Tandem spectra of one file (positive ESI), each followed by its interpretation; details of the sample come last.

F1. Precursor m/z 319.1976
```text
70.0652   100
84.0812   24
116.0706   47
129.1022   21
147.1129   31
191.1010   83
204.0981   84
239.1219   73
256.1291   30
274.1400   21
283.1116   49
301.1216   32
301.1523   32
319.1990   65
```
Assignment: Small ions: 147.1129 C6H15N2O2+, 129.1022 C6H13N2O+, 116.0706 C5H10NO2+, 84.0812 C5H10N+, 70.0652 C4H8N+. Often a marker: 84.0812 (lysine or pipecolate immonium), 70.0652 (proline immonium); isomers are possible. The spectrum may be mixed. Retention time: 9.9 min. Energy setting: 30.

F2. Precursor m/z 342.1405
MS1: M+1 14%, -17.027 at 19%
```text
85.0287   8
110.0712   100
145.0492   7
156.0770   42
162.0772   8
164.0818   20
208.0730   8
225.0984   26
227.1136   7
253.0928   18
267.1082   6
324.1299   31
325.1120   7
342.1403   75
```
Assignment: Tentatively CC(NC(=O)C(N)CC(=O)O)C(=O)NC(Cc1cnc[nH]1)C(=O)O or a related isomer (C13H19N5O6, [M+H]+). (p = 0.50). Retention time: 9.8 min. Energy setting: 30.
Fragment ions: 85.0287 C4H5O2+ | 110.0712 C5H8N3+ | 145.0492 C6H9O4+ loss of C7H11N5O2 | 156.0770 C6H10N3O2+ loss of C7H10N2O4 | 162.0772 C7H8N5+ loss of C6H12O6 | 164.0818 C8H10N3O+ loss of C5H10N2O5 | 225.0984 C9H13N4O3+ loss of C4H7NO3 | 227.1136 C9H15N4O3+ loss of C4H5NO3 | 253.0928 C10H13N4O4+ loss of C3H7NO2 | 267.1082 C11H15N4O4+ loss of C2H5NO2 | 324.1299 C13H18N5O5+ loss of H2O | 342.1403 C13H20N5O6+ precursor

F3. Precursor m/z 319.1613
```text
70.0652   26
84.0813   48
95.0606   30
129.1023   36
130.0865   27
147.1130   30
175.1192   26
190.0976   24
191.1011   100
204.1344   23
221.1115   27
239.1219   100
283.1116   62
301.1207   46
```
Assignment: Small ions: 147.1130 C6H15N2O2+, 130.0865 C6H12NO2+, 129.1023 C6H13N2O+, 95.0606 C5H7N2+, 84.0813 C5H10N+, 70.0652 C4H8N+. Often a marker: 84.0813 (lysine or pipecolate immonium), 70.0652 (proline immonium); isomers are possible. The spectrum may be mixed. Retention time: 10.2 min. Energy setting: 30.

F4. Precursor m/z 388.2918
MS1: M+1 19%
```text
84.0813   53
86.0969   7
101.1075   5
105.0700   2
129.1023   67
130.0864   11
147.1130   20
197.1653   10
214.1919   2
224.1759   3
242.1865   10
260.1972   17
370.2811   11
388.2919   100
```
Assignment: Likely formula C18H37N5O4 ([M+H]+, ion C18H38N5O4+). (p = 0.96). Retention time: 10.1 min. Energy setting: 30.
Fragment ions: 84.0813 C5H10N+ | 86.0969 C5H12N+ | 101.1075 C5H13N2+ | 129.1023 C6H13N2O+ | 130.0864 C6H12NO2+ | 147.1130 C6H15N2O2+ | 197.1653 C11H21N2O+ loss of C7H17N3O3 | 242.1865 C12H24N3O2+ loss of C6H14N2O2 | 260.1972 C12H26N3O3+ loss of C6H12N2O | 370.2811 C18H36N5O3+ loss of H2O | 388.2919 C18H38N5O4+ precursor
Candidates for C18H37N5O4 [M+H]+, with the chance of each: lysylleucyllysine, CC(C)CC(NC(=O)C(N)CCCCN)C(=O)NC(CCCCN)C(=O)O (0.13) | leucyllysyllysine, CC(C)CC(N)C(=O)NC(CCCCN)C(=O)NC(CCCCN)C(=O)O (0.04) | lysylisoleucyllysine, CCC(C)C(NC(=O)C(N)CCCCN)C(=O)NC(CCCCN)C(=O)O (0.04) | none of these (0.79)

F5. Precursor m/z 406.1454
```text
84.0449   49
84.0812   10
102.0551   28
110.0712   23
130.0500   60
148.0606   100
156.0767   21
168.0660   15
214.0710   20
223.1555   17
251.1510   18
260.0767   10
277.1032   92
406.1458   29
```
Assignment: Tentatively H-gamma-Glu-gamma-Glu-Glu-OH, NC(CCC(=O)NC(CCC(=O)NC(CCC(=O)O)C(=O)O)C(=O)O)C(=O)O (C15H23N3O10, [M+H]+). Class: Carboxylic acids and derivatives. (p = 0.53). Retention time: 9.7 min. Energy setting: 30.
Fragment ions: 84.0449 C4H6NO+ | 84.0812 C5H10N+ | 102.0551 C4H8NO2+ | 110.0712 C5H8N3+ | 130.0500 C5H8NO3+ | 148.0606 C5H10NO4+ | 156.0767 C6H10N3O2+ | 168.0660 C8H10NO3+ | 214.0710 C9H12NO5+ loss of C6H12N2O5 | 251.1510 C14H21NO3+• | 260.0767 C10H14NO7+ loss of C5H10N2O3 | 277.1032 C10H17N2O7+ loss of C5H7NO3 | 406.1458 C15H24N3O10+ precursor
Candidates for C15H23N3O10 [M+H]+, with the chance of each: H-gamma-Glu-gamma-Glu-Glu-OH, NC(CCC(=O)NC(CCC(=O)NC(CCC(=O)O)C(=O)O)C(=O)O)C(=O)O (0.53) | H-Glu-Glu-Glu-OH, NC(CCC(=O)O)C(=O)NC(CCC(=O)O)C(=O)NC(CCC(=O)O)C(=O)O (0.06) | NC(CCC(=O)NC(CCC(=O)O)C(=O)NC(CCC(=O)O)C(=O)O)C(=O)O (0.05) | NC(CCC(=O)O)C(=O)NC(CCC(=O)NC(CCC(=O)O)C(=O)O)C(=O)O (0.03) | none of these (0.33)

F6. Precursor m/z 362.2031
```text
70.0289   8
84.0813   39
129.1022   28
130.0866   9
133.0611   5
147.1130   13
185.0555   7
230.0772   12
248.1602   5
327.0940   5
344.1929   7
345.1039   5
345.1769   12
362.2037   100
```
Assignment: Tentatively Lys-Thr-Asn, CC(O)C(NC(=O)C(N)CCCCN)C(=O)NC(CC(N)=O)C(=O)O or a related isomer (C14H27N5O6, [M+H]+). (p = 0.51). Retention time: 10.2 min. Energy setting: 30.
Fragment ions: 70.0289 C3H4NO+ | 84.0813 C5H10N+ | 129.1022 C6H13N2O+ | 130.0866 C6H12NO2+ | 133.0611 C4H9N2O3+ | 147.1130 C6H15N2O2+ | 185.0555 C7H9N2O4+ loss of C7H19N3O2 | 230.0772 C8H12N3O5+ loss of C6H16N2O | 248.1602 C10H22N3O4+ loss of C4H6N2O2 | 344.1929 C14H26N5O5+ loss of H2O | 345.1769 C14H25N4O6+ loss of NH3 | 362.2037 C14H28N5O6+ precursor

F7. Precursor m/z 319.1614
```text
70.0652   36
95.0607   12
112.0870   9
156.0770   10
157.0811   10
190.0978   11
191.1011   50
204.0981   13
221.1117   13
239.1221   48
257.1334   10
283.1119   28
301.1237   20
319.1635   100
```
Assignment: Small ions: 156.0770 C6H10N3O2+, 112.0870 C5H10N3+, 95.0607 C5H7N2+, 70.0652 C4H8N+. Often a marker: 70.0652 (proline immonium); isomers are possible. The spectrum may be mixed. Retention time: 10.0 min. Energy setting: 30.

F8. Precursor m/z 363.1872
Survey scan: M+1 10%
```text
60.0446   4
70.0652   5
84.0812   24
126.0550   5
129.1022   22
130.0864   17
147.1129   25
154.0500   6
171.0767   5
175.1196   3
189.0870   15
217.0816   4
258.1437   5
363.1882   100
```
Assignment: Tentatively Ser-Glu-Lys, NCCCCC(NC(=O)C(CCC(=O)O)NC(=O)C(N)CO)C(=O)O or a related isomer (C14H26N4O7, [M+H]+). (p = 0.50). Retention time: 10.2 min. Energy setting: 30.
Fragment ions: 60.0446 C2H6NO+ | 70.0652 C4H8N+ | 84.0812 C5H10N+ | 126.0550 C6H8NO2+ | 129.1022 C6H13N2O+ | 130.0864 C6H12NO2+ | 147.1129 C6H15N2O2+ | 154.0500 C7H8NO3+ | 171.0767 C7H11N2O3+ loss of C7H16N2O4 | 175.1196 C6H15N4O2+ loss of C8H12O5 | 189.0870 C7H13N2O4+ loss of C7H14N2O3 | 217.0816 C8H13N2O5+ loss of C6H14N2O2 | 363.1882 C14H27N4O7+ precursor
Candidates for C14H26N4O7 [M+H]+, with the chance of each: Ser-Glu-Lys, NCCCCC(NC(=O)C(CCC(=O)O)NC(=O)C(N)CO)C(=O)O (0.28) | none of these (0.72)

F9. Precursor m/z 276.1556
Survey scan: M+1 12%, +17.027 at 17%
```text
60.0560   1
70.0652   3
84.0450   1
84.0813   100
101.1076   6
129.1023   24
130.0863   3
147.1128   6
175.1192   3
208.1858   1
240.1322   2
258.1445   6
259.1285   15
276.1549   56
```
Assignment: Tentatively lysylglutamic acid, NCCCCC(N)C(=O)NC(CCC(=O)O)C(=O)O or a related isomer (C11H21N3O5, [M+H]+). Class: Carboxylic acids and derivatives. (p = 0.53). Retention time: 9.8 min. Energy setting: 30.
Fragment ions: 84.0813 C5H10N+ loss of C6H12N2O5 | 101.1076 C5H13N2+ loss of C6H9NO5 | 129.1023 C6H13N2O+ loss of C5H9NO4 | 147.1128 C6H15N2O2+ loss of C5H7NO3 | 258.1445 C11H20N3O4+ loss of H2O | 259.1285 C11H19N2O5+ loss of NH3 | 276.1549 C11H22N3O5+ precursor
Candidates for C11H21N3O5 [M+H]+, with the chance of each: lysylglutamic acid, NCCCCC(N)C(=O)NC(CCC(=O)O)C(=O)O (0.53) | gamma-Glutamyllysine, NCCCCC(NC(=O)CCC(N)C(=O)O)C(=O)O (0.03) | none of these (0.44)

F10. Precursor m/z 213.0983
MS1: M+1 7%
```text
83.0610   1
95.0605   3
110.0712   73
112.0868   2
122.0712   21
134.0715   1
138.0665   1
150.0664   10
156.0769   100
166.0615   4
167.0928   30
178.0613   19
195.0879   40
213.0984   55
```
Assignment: Likely Gly-his, NCC(=O)NC(Cc1cnc[nH]1)C(=O)O or a close isomer (C8H12N4O3, [M+H]+). Class: Carboxylic acids and derivatives. (p = 0.74). Retention time: 9.7 min. Energy setting: 30.
Fragment ions: 110.0712 C5H8N3+ loss of C3H5NO3 | 122.0712 C6H8N3+ loss of C2H5NO3 | 150.0664 C7H8N3O+ loss of CH5NO2 | 156.0769 C6H10N3O2+ loss of C2H3NO | 166.0615 C7H8N3O2+ loss of CH5NO | 167.0928 C7H11N4O+ loss of CH2O2 | 178.0613 C8H8N3O2+ loss of H2O + NH3 | 195.0879 C8H11N4O2+ loss of H2O | 213.0984 C8H13N4O3+ precursor
Candidates for C8H12N4O3 [M+H]+, with the chance of each: Gly-his, NCC(=O)NC(Cc1cnc[nH]1)C(=O)O (0.74) | none of these (0.26)

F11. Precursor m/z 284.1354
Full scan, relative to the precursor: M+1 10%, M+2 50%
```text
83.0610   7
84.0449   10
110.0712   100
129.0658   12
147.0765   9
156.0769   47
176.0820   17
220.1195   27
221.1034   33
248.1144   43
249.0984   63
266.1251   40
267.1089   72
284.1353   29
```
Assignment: Tentatively glutaminylhistidine, NC(=O)CCC(N)C(=O)NC(Cc1cnc[nH]1)C(=O)O or a related isomer (C11H17N5O4, [M+H]+). Class: Carboxylic acids and derivatives. (p = 0.50). Retention time: 9.9 min. Energy setting: 30.
Fragment ions: 83.0610 C4H7N2+ | 84.0449 C4H6NO+ | 110.0712 C5H8N3+ loss of C6H10N2O4 | 129.0658 C5H9N2O2+ loss of C6H9N3O2 | 147.0765 C5H11N2O3+ loss of C6H7N3O | 156.0769 C6H10N3O2+ loss of C5H8N2O2 | 176.0820 C9H10N3O+ loss of C2H8N2O3 | 220.1195 C10H14N5O+ loss of CH2O2 + H2O | 221.1034 C10H13N4O2+ loss of CH5NO2 | 248.1144 C11H14N5O2+ loss of 2 H2O | 249.0984 C11H13N4O3+ loss of H2O + NH3 | 266.1251 C11H16N5O3+ loss of H2O | 267.1089 C11H15N4O4+ loss of NH3 | 284.1353 C11H18N5O4+ precursor
Candidates for C11H17N5O4 [M+H]+, with the chance of each: glutaminylhistidine, NC(=O)CCC(N)C(=O)NC(Cc1cnc[nH]1)C(=O)O (0.50) | none of these (0.50)

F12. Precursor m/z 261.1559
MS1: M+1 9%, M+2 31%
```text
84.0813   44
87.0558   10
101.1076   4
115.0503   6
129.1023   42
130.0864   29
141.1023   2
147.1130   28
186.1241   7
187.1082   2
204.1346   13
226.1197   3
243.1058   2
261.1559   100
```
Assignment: Tentatively glycylglycyllysine, NCCCCC(NC(=O)CNC(=O)CN)C(=O)O or a related isomer (C10H20N4O4, [M+H]+). (p = 0.55). Retention time: 10.1 min. Energy setting: 30.
Fragment ions: 84.0813 C5H10N+ loss of C5H11N3O4 | 87.0558 C3H7N2O+ loss of C7H14N2O3 | 101.1076 C5H13N2+ loss of C5H8N2O4 | 115.0503 C4H7N2O2+ loss of C6H14N2O2 | 129.1023 C6H13N2O+ loss of C4H8N2O3 | 130.0864 C6H12NO2+ loss of C4H9N3O2 | 141.1023 C7H13N2O+ loss of C3H8N2O3 | 147.1130 C6H15N2O2+ loss of C4H6N2O2 | 186.1241 C8H16N3O2+ loss of C2H5NO2 | 187.1082 C8H15N2O3+ loss of C2H6N2O | 204.1346 C8H18N3O3+ loss of C2H3NO | 226.1197 C10H16N3O3+ loss of H2O + NH3 | 261.1559 C10H21N4O4+ precursor
Candidates for C10H20N4O4 [M+H]+, with the chance of each: glycylglycyllysine, NCCCCC(NC(=O)CNC(=O)CN)C(=O)O (0.55) | Asparaginyl-Lysine, NCCCCC(NC(=O)C(N)CC(N)=O)C(=O)O (0.12) | none of these (0.33)

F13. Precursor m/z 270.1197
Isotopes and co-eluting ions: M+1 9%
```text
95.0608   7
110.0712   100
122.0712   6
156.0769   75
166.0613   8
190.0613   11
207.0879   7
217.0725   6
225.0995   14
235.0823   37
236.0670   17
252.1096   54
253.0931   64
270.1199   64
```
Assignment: Tentatively Histidinyl-Asparagine, NC(=O)CC(NC(=O)C(N)Cc1cnc[nH]1)C(=O)O or a related isomer (C10H15N5O4, [M+H]+). Class: Carboxylic acids and derivatives. (p = 0.52). Retention time: 10.1 min. Energy setting: 30.
Fragment ions: 95.0608 C5H7N2+ loss of C5H9N3O4 | 110.0712 C5H8N3+ loss of C5H8N2O4 | 122.0712 C6H8N3+ loss of C4H8N2O4 | 156.0769 C6H10N3O2+ loss of C4H6N2O2 | 166.0613 C7H8N3O2+ loss of C3H8N2O2 | 190.0613 C9H8N3O2+ loss of CH8N2O2 | 207.0879 C9H11N4O2+ loss of CH5NO2 | 217.0725 C10H9N4O2+ loss of 2 H2O + NH3 | 235.0823 C10H11N4O3+ loss of H2O + NH3 | 252.1096 C10H14N5O3+ loss of H2O | 253.0931 C10H13N4O4+ loss of NH3 | 270.1199 C10H16N5O4+ precursor
Candidates for C10H15N5O4 [M+H]+, with the chance of each: Histidinyl-Asparagine, NC(=O)CC(NC(=O)C(N)Cc1cnc[nH]1)C(=O)O (0.07) | Asparaginyl-Histidine, NC(=O)CC(N)C(=O)NC(Cc1c[nH]cn1)C(=O)O (0.06) | none of these (0.87)

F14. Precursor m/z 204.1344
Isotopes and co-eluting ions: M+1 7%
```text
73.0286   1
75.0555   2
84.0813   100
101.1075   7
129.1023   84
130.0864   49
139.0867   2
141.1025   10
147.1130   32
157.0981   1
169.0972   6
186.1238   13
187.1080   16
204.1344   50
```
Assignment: Tentatively GK dipeptide, NCCCCC(NC(=O)CN)C(=O)O or a related isomer (C8H17N3O3, [M+H]+). Class: Carboxylic acids and derivatives. (p = 0.51). Retention time: 9.9 min. Energy setting: 30.
Fragment ions: 84.0813 C5H10N+ loss of C3H8N2O3 | 101.1075 C5H13N2+ loss of C3H5NO3 | 129.1023 C6H13N2O+ loss of C2H5NO2 | 130.0864 C6H12NO2+ loss of C2H6N2O | 141.1025 C7H13N2O+ loss of CH5NO2 | 147.1130 C6H15N2O2+ loss of C2H3NO | 169.0972 C8H13N2O2+ loss of H2O + NH3 | 186.1238 C8H16N3O2+ loss of H2O | 187.1080 C8H15N2O3+ loss of NH3 | 204.1344 C8H18N3O3+ precursor
Candidates for C8H17N3O3 [M+H]+, with the chance of each: GK dipeptide, NCCCCC(NC(=O)CN)C(=O)O (0.51) | lysylglycine, NCCCCC(N)C(=O)NCC(=O)O (0.10) | none of these (0.39)

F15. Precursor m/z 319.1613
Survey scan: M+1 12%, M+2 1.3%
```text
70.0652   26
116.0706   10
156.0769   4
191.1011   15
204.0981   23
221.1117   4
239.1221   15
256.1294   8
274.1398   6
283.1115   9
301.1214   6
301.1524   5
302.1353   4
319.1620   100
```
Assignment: Ion formula probably C12H23N4O6+. (p = 0.59). Retention time: 9.9 min. Energy setting: 30.
Fragment ions: 70.0652 C4H8N+ | 116.0706 C5H10NO2+ | 156.0769 C6H10N3O2+ loss of C6H13NO4 | 204.0981 C7H14N3O4+ loss of C5H9NO2 | 256.1294 C11H18N3O4+ loss of CH5NO2 | 274.1398 C11H20N3O5+ loss of CH3NO | 302.1353 C12H20N3O6+ loss of NH3 | 319.1620 C12H23N4O6+ precursor
Candidates for C12H22N4O6 [M+H]+, with the chance of each: Imidazolone A, NC(CCCN=C1NC(=O)C(CC(O)C(O)CO)N1)C(=O)O (0.14) | N=C(NCCCC(N)C(=O)O)NC(CCCC(=O)O)C(=O)O (0.09) | N=C(N)NCCCC(NC(CCCC(=O)O)C(=O)O)C(=O)O (0.04) | CC1(O)NC(=NCCCC(N)C(=O)O)NC(C)(C(=O)O)C1O (0.03) | none of these (0.70)

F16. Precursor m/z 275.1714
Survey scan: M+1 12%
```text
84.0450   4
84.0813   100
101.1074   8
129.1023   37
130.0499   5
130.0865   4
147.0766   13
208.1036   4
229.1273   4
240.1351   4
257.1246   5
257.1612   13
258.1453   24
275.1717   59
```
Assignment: Tentatively Lys-Gln, NCCCCC(N)C(=O)NC(CCC(N)=O)C(=O)O or a related isomer (C11H22N4O4, [M+H]+). Class: Carboxylic acids and derivatives. (p = 0.58). Retention time: 10.2 min. Energy setting: 30.
Fragment ions: 84.0450 C4H6NO+ loss of C7H17N3O3 | 84.0813 C5H10N+ loss of C6H13N3O4 | 101.1074 C5H13N2+ loss of C6H10N2O4 | 129.1023 C6H13N2O+ loss of C5H10N2O3 | 130.0499 C5H8NO3+ loss of C6H15N3O | 130.0865 C6H12NO2+ loss of C5H11N3O2 | 147.0766 C5H11N2O3+ loss of C6H12N2O | 240.1351 C11H18N3O3+ loss of H2O + NH3 | 257.1612 C11H21N4O3+ loss of H2O | 258.1453 C11H20N3O4+ loss of NH3 | 275.1717 C11H23N4O4+ precursor
Candidates for C11H22N4O4 [M+H]+, with the chance of each: Lys-Gln, NCCCCC(N)C(=O)NC(CCC(N)=O)C(=O)O (0.58) | none of these (0.42)

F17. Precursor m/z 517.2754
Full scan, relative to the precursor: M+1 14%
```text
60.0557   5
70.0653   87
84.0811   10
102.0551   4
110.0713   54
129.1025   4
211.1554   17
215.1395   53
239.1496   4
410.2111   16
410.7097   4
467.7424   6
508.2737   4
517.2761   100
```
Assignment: Small ions: 110.0713 C5H8N3+, 84.0811 C5H10N+, 70.0653 C4H8N+. Often a marker: 110.0713 (histidine immonium), 70.0653 (proline immonium); isomers are possible. Retention time: 10.0 min. Energy setting: 30.

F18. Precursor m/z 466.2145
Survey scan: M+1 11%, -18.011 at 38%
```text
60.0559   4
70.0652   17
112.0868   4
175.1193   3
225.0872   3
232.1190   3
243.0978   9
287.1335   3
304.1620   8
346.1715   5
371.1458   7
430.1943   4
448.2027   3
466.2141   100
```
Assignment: Likely formula C17H31N5O10 ([M+H]+, ion C17H32N5O10+). Class: Carboxylic acids and derivatives. (p = 0.88). Retention time: 10.3 min. Energy setting: 30.
Fragment ions: 70.0652 C4H8N+ | 112.0868 C5H10N3+ | 175.1193 C6H15N4O2+ | 225.0872 C10H13N2O4+ | 243.0978 C10H15N2O5+ | 287.1335 C10H23O9+ loss of C7H9N5O | 304.1620 C11H22N5O5+ loss of C6H10O5 | 371.1458 C16H23N2O8+ loss of CH9N3O2 | 430.1943 C17H28N5O8+ loss of 2 H2O | 466.2141 C17H32N5O10+ precursor
Candidates for C17H31N5O10 [M+H]+, with the chance of each: N=C(N)NCCCC(NCC(=O)C(O)C(O)C(O)CO)C(=O)NC(CCC(=O)O)C(=O)O (in silico) (0.10) | NC(N)=NCCCC(NCC1(O)OCC(O)C(O)C1O)C(=O)NC(CCC(=O)O)C(=O)O (in silico) (0.07) | none of these (0.83)

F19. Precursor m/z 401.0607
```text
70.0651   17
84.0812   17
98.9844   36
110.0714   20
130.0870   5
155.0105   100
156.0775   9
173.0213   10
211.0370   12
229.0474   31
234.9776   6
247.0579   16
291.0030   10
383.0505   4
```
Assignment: Ranked ion formulas (unconfirmed): C12H14N6O8P+ (score 0.15, explains 89%). Small ions: 110.0714 C5H8N3+, 84.0812 C5H10N+, 70.0651 C4H8N+. Often a marker: 110.0714 (histidine immonium), 84.0812 (lysine or pipecolate immonium), 70.0651 (proline immonium); isomers are possible. Retention time: 10.2 min. Energy setting: 30.

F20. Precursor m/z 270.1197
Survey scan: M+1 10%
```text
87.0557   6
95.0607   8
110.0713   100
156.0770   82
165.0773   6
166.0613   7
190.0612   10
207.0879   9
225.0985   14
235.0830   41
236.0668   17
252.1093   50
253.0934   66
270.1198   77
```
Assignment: Tentatively Histidinyl-Asparagine, NC(=O)CC(NC(=O)C(N)Cc1cnc[nH]1)C(=O)O or a related isomer (C10H15N5O4, [M+H]+). Class: Carboxylic acids and derivatives. (p = 0.52). Retention time: 10.0 min. Energy setting: 30.
Fragment ions: 87.0557 C3H7N2O+ loss of C7H9N3O3 | 95.0607 C5H7N2+ loss of C5H9N3O4 | 110.0713 C5H8N3+ loss of C5H8N2O4 | 156.0770 C6H10N3O2+ loss of C4H6N2O2 | 165.0773 C7H9N4O+ loss of C3H7NO3 | 166.0613 C7H8N3O2+ loss of C3H8N2O2 | 190.0612 C9H8N3O2+ loss of CH8N2O2 | 207.0879 C9H11N4O2+ loss of CH5NO2 | 225.0985 C9H13N4O3+ loss of CH3NO | 235.0830 C10H11N4O3+ loss of H2O + NH3 | 252.1093 C10H14N5O3+ loss of H2O | 253.0934 C10H13N4O4+ loss of NH3 | 270.1198 C10H16N5O4+ precursor
Candidates for C10H15N5O4 [M+H]+, with the chance of each: Histidinyl-Asparagine, NC(=O)CC(NC(=O)C(N)Cc1cnc[nH]1)C(=O)O (0.07) | Asparaginyl-Histidine, NC(=O)CC(N)C(=O)NC(Cc1c[nH]cn1)C(=O)O (0.06) | none of these (0.87)

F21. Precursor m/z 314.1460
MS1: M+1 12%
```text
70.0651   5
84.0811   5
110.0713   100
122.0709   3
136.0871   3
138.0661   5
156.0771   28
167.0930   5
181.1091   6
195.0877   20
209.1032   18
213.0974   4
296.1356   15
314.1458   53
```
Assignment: Tentatively CC(NC(=O)C(Cc1cnc[nH]1)NC(=O)C(N)CO)C(=O)O or a related isomer (C12H19N5O5, [M+H]+). (p = 0.50). Retention time: 10.0 min. Energy setting: 30.
Fragment ions: 70.0651 C4H8N+ | 84.0811 C5H10N+ | 110.0713 C5H8N3+ | 138.0661 C6H8N3O+ loss of C6H12N2O4 | 156.0771 C6H10N3O2+ loss of C6H10N2O3 | 167.0930 C7H11N4O+ loss of C5H9NO4 | 181.1091 C8H13N4O+ loss of C4H7NO4 | 195.0877 C8H11N4O2+ loss of C4H9NO3 | 209.1032 C9H13N4O2+ loss of C3H7NO3 | 213.0974 C8H13N4O3+ loss of C4H7NO2 | 296.1356 C12H18N5O4+ loss of H2O | 314.1458 C12H20N5O5+ precursor

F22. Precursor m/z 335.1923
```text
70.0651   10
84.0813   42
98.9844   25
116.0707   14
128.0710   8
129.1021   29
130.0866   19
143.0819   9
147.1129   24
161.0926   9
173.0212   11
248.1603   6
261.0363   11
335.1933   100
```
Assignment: Tentatively Thr-Ser-Lys, CC(O)C(N)C(=O)NC(CO)C(=O)NC(CCCCN)C(=O)O or a related isomer (C13H26N4O6, [M+H]+). (p = 0.51). Retention time: 10.2 min. Energy setting: 30.
Fragment ions: 70.0651 C4H8N+ | 84.0813 C5H10N+ | 116.0707 C5H10NO2+ | 128.0710 C6H10NO2+ | 129.1021 C6H13N2O+ | 130.0866 C6H12NO2+ | 143.0819 C6H11N2O2+ loss of C7H16N2O4 | 147.1129 C6H15N2O2+ loss of C7H12N2O4 | 161.0926 C6H13N2O3+ loss of C7H14N2O3 | 248.1603 C10H22N3O4+ loss of C3H5NO2 | 335.1933 C13H27N4O6+ precursor
Candidates for C13H26N4O6 [M+H]+, with the chance of each: Thr-Ser-Lys, CC(O)C(N)C(=O)NC(CO)C(=O)NC(CCCCN)C(=O)O (0.40) | none of these (0.60)

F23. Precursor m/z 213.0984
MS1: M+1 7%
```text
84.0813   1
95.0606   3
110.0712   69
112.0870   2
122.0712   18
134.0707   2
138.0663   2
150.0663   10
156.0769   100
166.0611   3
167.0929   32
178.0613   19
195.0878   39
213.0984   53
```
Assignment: Likely Gly-his, NCC(=O)NC(Cc1cnc[nH]1)C(=O)O or a close isomer (C8H12N4O3, [M+H]+). Class: Carboxylic acids and derivatives. (p = 0.74). Retention time: 9.8 min. Energy setting: 30.
Fragment ions: 110.0712 C5H8N3+ loss of C3H5NO3 | 122.0712 C6H8N3+ loss of C2H5NO3 | 150.0663 C7H8N3O+ loss of CH5NO2 | 156.0769 C6H10N3O2+ loss of C2H3NO | 167.0929 C7H11N4O+ loss of CH2O2 | 178.0613 C8H8N3O2+ loss of H2O + NH3 | 195.0878 C8H11N4O2+ loss of H2O | 213.0984 C8H13N4O3+ precursor
Candidates for C8H12N4O3 [M+H]+, with the chance of each: Gly-his, NCC(=O)NC(Cc1cnc[nH]1)C(=O)O (0.74) | none of these (0.26)

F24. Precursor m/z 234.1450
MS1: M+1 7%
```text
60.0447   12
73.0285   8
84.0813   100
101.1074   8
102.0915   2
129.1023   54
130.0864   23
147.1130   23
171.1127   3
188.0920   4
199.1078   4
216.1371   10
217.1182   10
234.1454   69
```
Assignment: Likely Seryl-lysine, NCCCCC(NC(=O)C(N)CO)C(=O)O or a close isomer (C9H19N3O4, [M+H]+). Class: Carboxylic acids and derivatives. (p = 0.78). Retention time: 10.1 min. Energy setting: 30.
Fragment ions: 60.0447 C2H6NO+ loss of C7H14N2O3 | 73.0285 C3H5O2+ loss of C6H15N3O2 | 84.0813 C5H10N+ loss of C4H10N2O4 | 101.1074 C5H13N2+ loss of C4H7NO4 | 129.1023 C6H13N2O+ loss of C3H7NO3 | 130.0864 C6H12NO2+ loss of C3H8N2O2 | 147.1130 C6H15N2O2+ loss of C3H5NO2 | 217.1182 C9H17N2O4+ loss of NH3 | 234.1454 C9H20N3O4+ precursor
Candidates for C9H19N3O4 [M+H]+, with the chance of each: Seryl-lysine, NCCCCC(NC(=O)C(N)CO)C(=O)O (0.78) | none of these (0.22)

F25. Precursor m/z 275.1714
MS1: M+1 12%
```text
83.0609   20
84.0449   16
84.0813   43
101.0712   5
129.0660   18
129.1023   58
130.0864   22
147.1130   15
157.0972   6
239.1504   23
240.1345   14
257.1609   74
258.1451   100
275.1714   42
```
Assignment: Tentatively Gln-Lys, NCCCCC(NC(=O)C(N)CCC(N)=O)C(=O)O or a related isomer (C11H22N4O4, [M+H]+). Class: Carboxylic acids and derivatives. (p = 0.64). Retention time: 10.0 min. Energy setting: 30.
Fragment ions: 83.0609 C4H7N2+ loss of C7H16N2O4 | 84.0449 C4H6NO+ loss of C7H17N3O3 | 84.0813 C5H10N+ loss of C6H13N3O4 | 101.0712 C4H9N2O+ loss of C7H14N2O3 | 129.0660 C5H9N2O2+ loss of C6H14N2O2 | 129.1023 C6H13N2O+ loss of C5H10N2O3 | 130.0864 C6H12NO2+ loss of C5H11N3O2 | 147.1130 C6H15N2O2+ loss of C5H8N2O2 | 157.0972 C7H13N2O2+ loss of C4H10N2O2 | 239.1504 C11H19N4O2+ loss of 2 H2O | 240.1345 C11H18N3O3+ loss of H2O + NH3 | 257.1609 C11H21N4O3+ loss of H2O | 258.1451 C11H20N3O4+ loss of NH3 | 275.1714 C11H23N4O4+ precursor
Candidates for C11H22N4O4 [M+H]+, with the chance of each: Gln-Lys, NCCCCC(NC(=O)C(N)CCC(N)=O)C(=O)O (0.64) | Lys-Gln, NCCCCC(N)C(=O)NC(CCC(N)=O)C(=O)O (0.04) | none of these (0.32)

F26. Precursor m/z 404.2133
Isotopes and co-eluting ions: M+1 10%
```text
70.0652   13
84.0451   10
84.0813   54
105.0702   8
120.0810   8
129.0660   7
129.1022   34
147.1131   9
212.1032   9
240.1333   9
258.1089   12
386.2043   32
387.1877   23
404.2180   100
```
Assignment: Ranked ion formulas (unconfirmed): C16H30N5O7+ (score 0.67, explains 91%). Top candidate: [M+H]+ of C16H29N5O7. Under C16H30N5O7+: assigned ions: 387.1877 C16H27N4O7+, 386.2043 C16H28N5O6+, 258.1089 C10H16N3O5+, 212.1032 C9H14N3O3+, 147.1131 C6H15N2O2+, 129.1022 C6H13N2O+, 129.0660 C5H9N2O2+, 120.0810 C8H10N+, 105.0702 C8H9+, 84.0813 C5H10N+, 84.0451 C4H6NO+, 70.0652 C4H8N+. Precursor loses NH3 to 387.1877. Retention time: 10.3 min. Energy setting: 30.

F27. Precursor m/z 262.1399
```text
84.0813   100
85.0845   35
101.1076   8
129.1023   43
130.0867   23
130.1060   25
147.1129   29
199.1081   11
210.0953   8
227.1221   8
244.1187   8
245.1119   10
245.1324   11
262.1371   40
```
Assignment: Likely Alpha-Aspartyl-lysine, NCCCCC(NC(=O)C(N)CC(=O)O)C(=O)O or a close isomer (C10H19N3O5, [M+H]+). Class: Carboxylic acids and derivatives. (p = 0.77) The spectrum may be mixed. Retention time: 10.3 min. Energy setting: 30.
Fragment ions: 84.0813 C5H10N+ loss of C5H10N2O5 | 101.1076 C5H13N2+ loss of C5H7NO5 | 129.1023 C6H13N2O+ loss of C4H7NO4 | 130.0867 C6H12NO2+ loss of C4H8N2O3 | 147.1129 C6H15N2O2+ loss of C4H5NO3 | 199.1081 C9H15N2O3+ loss of CH5NO2 | 262.1371 C10H20N3O5+ precursor

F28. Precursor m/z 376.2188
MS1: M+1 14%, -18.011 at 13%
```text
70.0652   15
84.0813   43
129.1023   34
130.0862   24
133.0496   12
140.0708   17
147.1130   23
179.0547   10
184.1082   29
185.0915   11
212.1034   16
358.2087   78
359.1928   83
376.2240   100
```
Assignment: Ranked ion formulas (unconfirmed): C15H30N5O6+ (score 0.89, explains 96%). Top candidate: [M+H]+ of C15H29N5O6. Under C15H30N5O6+: peaks explained: 359.1928 C15H27N4O6+, 358.2087 C15H28N5O5+, 212.1034 C9H14N3O3+, 185.0915 C8H13N2O3+, 184.1082 C8H14N3O2+, 179.0547 C6H11O6+, 147.1130 C6H15N2O2+, 140.0708 C7H10NO2+, 133.0496 C5H9O4+, 130.0862 C6H12NO2+, 129.1023 C6H13N2O+, 84.0813 C5H10N+, 70.0652 C4H8N+. Precursor loses NH3 to 359.1928, H2O to 358.2087. Retention time: 10.2 min. Energy setting: 30.

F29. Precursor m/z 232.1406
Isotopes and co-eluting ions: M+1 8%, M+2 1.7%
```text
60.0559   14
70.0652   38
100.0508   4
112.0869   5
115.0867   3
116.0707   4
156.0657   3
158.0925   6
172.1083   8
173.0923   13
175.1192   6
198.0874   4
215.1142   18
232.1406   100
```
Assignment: Tentatively Gly-Arg, N=C(N)NCCCC(NC(=O)CN)C(=O)O or a related isomer (C8H17N5O3, [M+H]+). Class: Carboxylic acids and derivatives. (p = 0.64). Retention time: 9.9 min. Energy setting: 30.
Fragment ions: 70.0652 C4H8N+ loss of C4H10N4O3 | 100.0508 C3H6N3O+ loss of C5H12N2O2 | 112.0869 C5H10N3+ loss of C3H8N2O3 | 115.0867 C5H11N2O+ loss of C3H7N3O2 | 116.0707 C5H10NO2+ loss of C3H8N4O | 158.0925 C6H12N3O2+ loss of C2H6N2O | 172.1083 C7H14N3O2+ loss of CH4N2O | 173.0923 C7H13N2O3+ loss of CH5N3 | 175.1192 C6H15N4O2+ loss of C2H3NO | 215.1142 C8H15N4O3+ loss of NH3 | 232.1406 C8H18N5O3+ precursor
Candidates for C8H17N5O3 [M+H]+, with the chance of each: Gly-Arg, N=C(N)NCCCC(NC(=O)CN)C(=O)O (0.64) | Arginylglycine, N=C(N)NCCCC(N)C(=O)NCC(=O)O (0.03) | none of these (0.33)

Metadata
Instrument: Thermo Q Exactive HF hybrid Orbitrap
Study design: Mice of the genetically resistant CBA/J strain were switched for two days to a free L-amino acid diet, a casein diet or vivarium chow, without infection. Small intestinal content metabolomics asks how dietary amino acids change the gut metabolome that supports Salmonella Typhimurium colonization.
Run type: pooled QC
Sample: material: Feces; chromatography: HILIC; XBridge BEH Amide (100 x 2.1mm,2.5um)
Title: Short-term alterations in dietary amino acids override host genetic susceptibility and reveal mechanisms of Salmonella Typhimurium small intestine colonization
